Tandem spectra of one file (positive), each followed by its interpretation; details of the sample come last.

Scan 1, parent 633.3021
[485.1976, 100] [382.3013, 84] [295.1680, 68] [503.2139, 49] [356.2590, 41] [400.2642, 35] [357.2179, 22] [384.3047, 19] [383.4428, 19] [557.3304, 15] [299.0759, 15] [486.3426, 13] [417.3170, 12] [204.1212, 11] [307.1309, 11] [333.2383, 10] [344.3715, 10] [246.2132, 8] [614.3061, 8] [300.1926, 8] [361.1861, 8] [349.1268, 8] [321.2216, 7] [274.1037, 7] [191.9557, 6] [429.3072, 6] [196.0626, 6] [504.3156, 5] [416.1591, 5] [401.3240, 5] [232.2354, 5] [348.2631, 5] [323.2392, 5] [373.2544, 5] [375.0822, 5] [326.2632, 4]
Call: Candidate ion formulas, none certain: C27H50N2NaO11S+ (86% of fragment height). Observed at 4046 s. Energy setting: 35.

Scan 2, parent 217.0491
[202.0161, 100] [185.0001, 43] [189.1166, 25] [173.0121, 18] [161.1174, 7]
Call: Composition C12H9O4+; not identified further. This scan alone may not settle the call. Some main peaks are unassigned, so the spectrum may be mixed. Observed at 4053 s. Energy setting: 35.

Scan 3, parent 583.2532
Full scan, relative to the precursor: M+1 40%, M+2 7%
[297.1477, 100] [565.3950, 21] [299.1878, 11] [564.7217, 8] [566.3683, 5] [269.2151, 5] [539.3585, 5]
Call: Tentative composition C32H39O10+. Observed at 4109 s. Energy setting: 35.
Fragment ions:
297.1477 = C19H21O3+

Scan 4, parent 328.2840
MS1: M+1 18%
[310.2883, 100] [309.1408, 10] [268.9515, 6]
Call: Tentative composition C19H38NO3+. This scan alone may not settle the call. Some main peaks are unassigned, so the spectrum may be mixed. Observed at 4132 s. Energy setting: 35.

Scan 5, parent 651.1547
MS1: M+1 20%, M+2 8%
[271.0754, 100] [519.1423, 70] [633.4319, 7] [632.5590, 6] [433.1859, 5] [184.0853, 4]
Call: Composition C29H31O17+; not identified further. This scan alone may not settle the call. Observed at 4018 s. Energy setting: 35.
Fragment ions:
271.0754 = C19H11O2+

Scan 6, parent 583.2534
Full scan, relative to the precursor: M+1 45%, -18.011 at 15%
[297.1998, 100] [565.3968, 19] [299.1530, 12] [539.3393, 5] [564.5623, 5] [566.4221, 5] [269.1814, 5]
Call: Candidate ion formulas, none certain: C31H37F2N4O3S+ (56% of fragment height). Observed at 4111 s. Energy setting: 35.

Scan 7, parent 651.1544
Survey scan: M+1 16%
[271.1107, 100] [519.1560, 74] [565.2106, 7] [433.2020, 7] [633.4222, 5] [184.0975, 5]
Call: Candidate ion formulas, none certain: C21H37N2O17P2+ (66% of fragment height). Observed at 3990 s. Energy setting: 35.

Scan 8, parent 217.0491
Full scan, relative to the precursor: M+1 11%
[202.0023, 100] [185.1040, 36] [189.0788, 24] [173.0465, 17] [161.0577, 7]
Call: Composition C12H9O4+; not identified further. This scan alone may not settle the call. Some main peaks are unassigned, so the spectrum may be mixed. Observed at 4055 s. Energy setting: 35.

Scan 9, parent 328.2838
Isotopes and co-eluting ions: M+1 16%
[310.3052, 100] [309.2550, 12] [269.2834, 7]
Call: Tentative composition C19H38NO3+. Some main peaks are unassigned, so the spectrum may be mixed. Observed at 4129 s. Energy setting: 35.

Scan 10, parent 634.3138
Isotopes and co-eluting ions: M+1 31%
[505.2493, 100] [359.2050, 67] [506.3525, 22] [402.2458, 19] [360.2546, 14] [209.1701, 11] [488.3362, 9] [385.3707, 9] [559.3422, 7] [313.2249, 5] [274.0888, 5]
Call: No confident match or formula. Observed at 4033 s. Energy setting: 35.

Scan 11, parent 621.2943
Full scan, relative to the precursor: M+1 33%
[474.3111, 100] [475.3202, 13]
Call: Candidate ion formulas, none certain: C36H43F2N2O3S+ (85% of fragment height). Observed at 4056 s. Energy setting: 35.

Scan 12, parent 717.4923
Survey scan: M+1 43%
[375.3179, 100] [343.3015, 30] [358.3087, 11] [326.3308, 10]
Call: Candidate ion formulas, none certain: C36H70N4O8P+ (78% of fragment height). Observed at 4070 s. Energy setting: 35.

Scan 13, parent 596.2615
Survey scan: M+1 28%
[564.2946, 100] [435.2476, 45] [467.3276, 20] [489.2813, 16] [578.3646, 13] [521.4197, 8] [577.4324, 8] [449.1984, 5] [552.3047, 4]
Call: Candidate ion formulas, none certain: C34H40F2NO4S+ (50% of fragment height). Observed at 3993 s. Energy setting: 35.

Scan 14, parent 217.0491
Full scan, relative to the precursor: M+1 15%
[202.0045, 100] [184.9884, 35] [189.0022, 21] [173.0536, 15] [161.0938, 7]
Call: Composition C12H9O4+; not identified further. This scan alone may not settle the call. Some main peaks are unassigned, so the spectrum may be mixed. Observed at 4057 s. Energy setting: 35.

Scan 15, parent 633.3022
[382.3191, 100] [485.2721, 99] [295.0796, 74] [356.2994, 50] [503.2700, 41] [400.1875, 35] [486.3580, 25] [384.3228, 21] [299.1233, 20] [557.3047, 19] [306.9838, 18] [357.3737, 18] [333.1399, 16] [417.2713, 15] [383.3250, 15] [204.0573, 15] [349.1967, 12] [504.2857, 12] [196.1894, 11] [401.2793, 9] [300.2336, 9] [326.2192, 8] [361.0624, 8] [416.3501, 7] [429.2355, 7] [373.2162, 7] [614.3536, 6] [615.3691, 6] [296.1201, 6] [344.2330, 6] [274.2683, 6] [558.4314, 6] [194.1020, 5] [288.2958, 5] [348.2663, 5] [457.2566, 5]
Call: Candidate ion formulas, none certain: C27H50N2NaO11S+ (92% of fragment height). Observed at 4042 s. Energy setting: 35.

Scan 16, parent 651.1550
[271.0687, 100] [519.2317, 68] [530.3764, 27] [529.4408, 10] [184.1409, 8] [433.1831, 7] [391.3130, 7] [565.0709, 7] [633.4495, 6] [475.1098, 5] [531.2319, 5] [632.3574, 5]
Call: Composition C29H31O17+; not identified further. This scan alone may not settle the call. Some main peaks are unassigned, so the spectrum may be mixed. The spectrum may be mixed. Observed at 4101 s. Energy setting: 35.

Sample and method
Listed for the study as a whole: Petroselinum crispum, blank sample
Mass spectrometer: LTQ-FT (Thermo Fisher Scientific)
Run details: treatment: cultivation shelf grown; organism: Petroselinum crispum; tissue: root; cultivar: Paramount
Study: LC-MS analysis of parsley
Accession: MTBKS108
